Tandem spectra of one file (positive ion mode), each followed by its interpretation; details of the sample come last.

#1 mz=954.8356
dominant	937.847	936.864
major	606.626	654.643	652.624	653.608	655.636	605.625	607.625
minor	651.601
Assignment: Tentative composition C61H110NO6+. What was isolated is the M+2 isotope of that ion. Eluted at 4266 s.

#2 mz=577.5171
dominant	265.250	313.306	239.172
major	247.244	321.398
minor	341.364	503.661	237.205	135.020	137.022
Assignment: Tentative composition C37H69O4+. A better scan would help confirm this. Eluted at 4284 s.

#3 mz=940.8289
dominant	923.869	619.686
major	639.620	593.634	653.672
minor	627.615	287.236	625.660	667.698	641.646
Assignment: Tentative composition C60H110NO6+. Eluted at 4294 s.

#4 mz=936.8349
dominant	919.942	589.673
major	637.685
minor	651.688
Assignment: Tentative composition C61H110NO5+. A better scan would help confirm this. Eluted at 4298 s.

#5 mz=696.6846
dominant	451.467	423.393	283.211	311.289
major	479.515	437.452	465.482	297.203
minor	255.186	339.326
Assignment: Tentative composition C44H90NO4+. Much of the strong signal is not assigned to this ion. Eluted at 4261 s.

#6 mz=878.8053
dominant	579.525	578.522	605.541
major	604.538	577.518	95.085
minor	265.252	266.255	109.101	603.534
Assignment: Fragments with one fitting formula: 109.101 C8H13+, 95.085 C7H11+. Eluted at 4264 s.

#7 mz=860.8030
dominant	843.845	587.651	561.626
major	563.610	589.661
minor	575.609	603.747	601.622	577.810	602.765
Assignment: Tentative composition C55H106NO5+. A better scan would help confirm this. Eluted at 4305 s.

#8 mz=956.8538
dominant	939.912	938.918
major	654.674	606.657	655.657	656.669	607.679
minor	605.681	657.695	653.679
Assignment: Composition C61H112NO6+; not identified further. What was isolated is the M+2 isotope of that ion. Eluted at 4303 s.

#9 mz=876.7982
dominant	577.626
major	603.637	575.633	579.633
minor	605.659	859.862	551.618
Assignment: Tentative composition C55H106NO6+. Eluted at 4286 s.
Assigned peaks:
  577.626 = C40H81O+
  605.659 = C42H85O+

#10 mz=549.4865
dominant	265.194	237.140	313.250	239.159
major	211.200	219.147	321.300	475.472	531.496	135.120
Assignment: Tentative composition C35H65O4+. Eluted at 4303 s.

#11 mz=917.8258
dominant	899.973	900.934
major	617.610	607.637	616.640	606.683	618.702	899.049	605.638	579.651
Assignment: Tentative composition C57H109N2O6+. A better scan would help confirm this. Eluted at 4267 s.

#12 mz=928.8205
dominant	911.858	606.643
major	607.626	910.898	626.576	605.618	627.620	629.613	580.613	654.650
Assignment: Composition C59H108NO6+; not identified further. What was isolated is the M+2 isotope of that ion. Eluted at 4272 s.

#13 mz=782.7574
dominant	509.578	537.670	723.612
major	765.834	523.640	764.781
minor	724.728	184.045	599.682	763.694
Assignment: Tentative composition C49H100NO5+. Much of the strong signal is not assigned to this ion. Eluted at 4300 s.

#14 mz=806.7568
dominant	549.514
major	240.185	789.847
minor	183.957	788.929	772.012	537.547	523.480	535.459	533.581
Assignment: Tentative composition C51H100NO5+. Eluted at 4294 s.

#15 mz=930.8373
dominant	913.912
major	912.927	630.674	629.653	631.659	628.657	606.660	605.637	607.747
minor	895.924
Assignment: Tentative composition C59H110NO6+. What was isolated is the M+2 isotope of that ion. Eluted at 4288 s.

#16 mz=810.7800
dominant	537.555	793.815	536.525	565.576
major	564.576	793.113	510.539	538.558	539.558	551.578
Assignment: Tentative composition C51H102NO5+. What was isolated is the M+2 isotope of that ion. Eluted at 4301 s.

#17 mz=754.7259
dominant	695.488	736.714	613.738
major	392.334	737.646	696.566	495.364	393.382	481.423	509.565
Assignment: Tentative composition C47H96NO5+. Eluted at 4262 s.

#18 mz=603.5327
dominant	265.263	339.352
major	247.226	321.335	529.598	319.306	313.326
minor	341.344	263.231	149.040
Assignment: Tentative composition C39H71O4+. Eluted at 4287 s.

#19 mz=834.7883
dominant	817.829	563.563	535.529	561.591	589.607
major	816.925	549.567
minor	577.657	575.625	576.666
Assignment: Tentative composition C53H104NO5+. Much of the strong signal is not assigned to this ion. Eluted at 4299 s.

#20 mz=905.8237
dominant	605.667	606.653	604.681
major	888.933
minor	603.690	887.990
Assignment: Tentative composition C56H109N2O6+. This ion alone may not settle the call. Estimated probability 0.51. Eluted at 4273 s.
Assigned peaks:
  605.667 = C41H85N2+
  606.653 = C41H84NO+

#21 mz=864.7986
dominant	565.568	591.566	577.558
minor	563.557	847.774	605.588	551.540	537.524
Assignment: Composition C54H106NO6+; not identified further. A better scan would help confirm this. Eluted at 4283 s.

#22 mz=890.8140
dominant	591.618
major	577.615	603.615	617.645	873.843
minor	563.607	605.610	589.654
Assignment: Composition C56H108NO6+; not identified further. A better scan would help confirm this. Eluted at 4287 s.

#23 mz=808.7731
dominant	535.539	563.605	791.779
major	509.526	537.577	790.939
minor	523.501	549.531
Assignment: Tentative composition C51H102NO5+. Eluted at 4296 s.

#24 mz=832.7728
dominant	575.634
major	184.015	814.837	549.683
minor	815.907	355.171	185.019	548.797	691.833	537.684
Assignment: Tentative composition C53H102NO5+. Estimated probability 0.65. Eluted at 4293 s.

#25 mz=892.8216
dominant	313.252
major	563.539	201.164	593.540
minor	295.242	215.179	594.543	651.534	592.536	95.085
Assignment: Tentative composition C56H108NO6+. Eluted at 4297 s.

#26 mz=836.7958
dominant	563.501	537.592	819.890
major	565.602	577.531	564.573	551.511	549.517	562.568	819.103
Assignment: Tentative composition C53H104NO5+. What was isolated is the M+2 isotope of that ion. Eluted at 4306 s.

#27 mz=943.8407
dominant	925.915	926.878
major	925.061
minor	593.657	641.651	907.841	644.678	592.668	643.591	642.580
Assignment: Composition C59H111N2O6+; not identified further. This ion alone may not settle the call. Much of the strong signal is not assigned to this ion. Eluted at 4277 s.

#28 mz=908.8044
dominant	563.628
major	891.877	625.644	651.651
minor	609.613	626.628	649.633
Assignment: Tentative composition C59H106NO5+. This ion alone may not settle the call. Eluted at 4279 s.

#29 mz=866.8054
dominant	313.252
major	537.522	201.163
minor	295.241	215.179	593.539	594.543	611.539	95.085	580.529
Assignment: Tentative composition C54H106NO6+. What was isolated is the M+2 isotope of that ion. Estimated probability 0.50. Eluted at 4296 s.

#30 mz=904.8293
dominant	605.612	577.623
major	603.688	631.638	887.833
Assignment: Tentative composition C57H110NO6+. Eluted at 4305 s.

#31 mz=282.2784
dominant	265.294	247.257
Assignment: Tentative composition C18H36NO+. Much of the strong signal is not assigned to this ion. Eluted at 4263 s.

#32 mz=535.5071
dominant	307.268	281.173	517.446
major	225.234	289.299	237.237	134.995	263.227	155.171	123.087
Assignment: Unassigned. Eluted at 4260 s.

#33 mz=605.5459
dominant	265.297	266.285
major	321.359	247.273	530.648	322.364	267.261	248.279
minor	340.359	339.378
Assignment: Composition C39H73O4+; not identified further. A better scan would help confirm this. Eluted at 4276 s.

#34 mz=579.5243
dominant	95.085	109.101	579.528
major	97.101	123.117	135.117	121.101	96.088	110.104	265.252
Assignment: Fragments with one fitting formula: 135.117 C10H15+, 123.117 C9H15+, 121.101 C9H13+, 109.101 C8H13+, 97.101 C7H13+, 95.085 C7H11+. Ranked ion formulas (unconfirmed): C39H67N2O+ (72% of fragment height). Eluted at 4272 s.

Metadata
Species: Homo sapiens
Mass spectrometer: LTQ Orbitrap Velos
Study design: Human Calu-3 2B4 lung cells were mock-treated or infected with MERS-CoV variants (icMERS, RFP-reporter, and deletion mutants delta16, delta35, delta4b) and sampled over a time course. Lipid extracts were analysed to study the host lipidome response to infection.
Time: 12 hours
Material: Calu-3 2B4 cells
Treatment: MERS-CoV delta16 mutant infection
Method: lipidomics, positive mode
Study: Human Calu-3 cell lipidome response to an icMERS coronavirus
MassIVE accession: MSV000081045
